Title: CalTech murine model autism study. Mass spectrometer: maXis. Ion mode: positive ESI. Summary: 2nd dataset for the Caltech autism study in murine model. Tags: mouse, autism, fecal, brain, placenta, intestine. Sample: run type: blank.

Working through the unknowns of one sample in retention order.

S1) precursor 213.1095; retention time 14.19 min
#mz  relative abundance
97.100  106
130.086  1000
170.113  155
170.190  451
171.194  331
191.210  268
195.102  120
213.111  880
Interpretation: No annotation.

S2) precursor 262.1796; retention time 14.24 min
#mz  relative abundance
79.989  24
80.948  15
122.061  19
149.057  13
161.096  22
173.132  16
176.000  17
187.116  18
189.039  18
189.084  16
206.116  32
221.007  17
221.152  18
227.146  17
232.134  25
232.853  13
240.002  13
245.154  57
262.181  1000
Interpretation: Tentative composition C16H24NO2+.
Peak formulas, by exact mass: 122.061 = C7H8NO+ (C9H16O lost); 161.096 = C11H13O+ (C5H11NO lost); 173.132 = C13H17+ (C3H7NO2 lost); 206.116 = C12H16NO2+ (C4H8 lost); 221.152 = C14H21O2+ (C2H3N lost); 232.134 = C14H18NO2+ (C2H6 lost); 245.154 = C16H21O2+ (NH3 lost); 262.181 = precursor

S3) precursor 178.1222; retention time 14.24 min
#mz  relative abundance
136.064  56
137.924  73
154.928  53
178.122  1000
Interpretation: Composition C11H16NO+; not identified further. A better scan would help confirm this.

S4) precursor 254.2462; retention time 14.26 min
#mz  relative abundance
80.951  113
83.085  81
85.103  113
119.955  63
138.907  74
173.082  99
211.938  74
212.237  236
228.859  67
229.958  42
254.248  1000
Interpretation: Tentative composition C16H32NO+. A better scan would help confirm this.

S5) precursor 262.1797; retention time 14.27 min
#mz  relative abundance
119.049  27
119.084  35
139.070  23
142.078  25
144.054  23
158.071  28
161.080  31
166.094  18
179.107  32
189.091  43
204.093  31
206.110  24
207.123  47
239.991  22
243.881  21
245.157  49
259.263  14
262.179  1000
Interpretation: Tentative composition C16H24NO2+.

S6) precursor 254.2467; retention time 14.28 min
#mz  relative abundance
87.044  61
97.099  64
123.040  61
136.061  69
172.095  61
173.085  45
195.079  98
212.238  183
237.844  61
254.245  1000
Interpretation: Tentative composition C16H32NO+. A better scan would help confirm this.

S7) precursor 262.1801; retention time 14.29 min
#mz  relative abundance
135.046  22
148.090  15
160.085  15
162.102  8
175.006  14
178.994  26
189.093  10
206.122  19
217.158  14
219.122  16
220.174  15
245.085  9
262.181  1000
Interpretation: Tentative composition C16H24NO2+.

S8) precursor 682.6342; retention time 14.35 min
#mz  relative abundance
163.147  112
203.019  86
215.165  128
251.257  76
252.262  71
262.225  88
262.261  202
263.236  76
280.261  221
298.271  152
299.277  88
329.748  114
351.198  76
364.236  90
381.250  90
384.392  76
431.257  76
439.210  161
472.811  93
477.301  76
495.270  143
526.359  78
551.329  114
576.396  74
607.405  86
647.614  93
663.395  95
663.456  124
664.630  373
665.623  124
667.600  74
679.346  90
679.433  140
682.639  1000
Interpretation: Tentative composition C42H84NO5+.
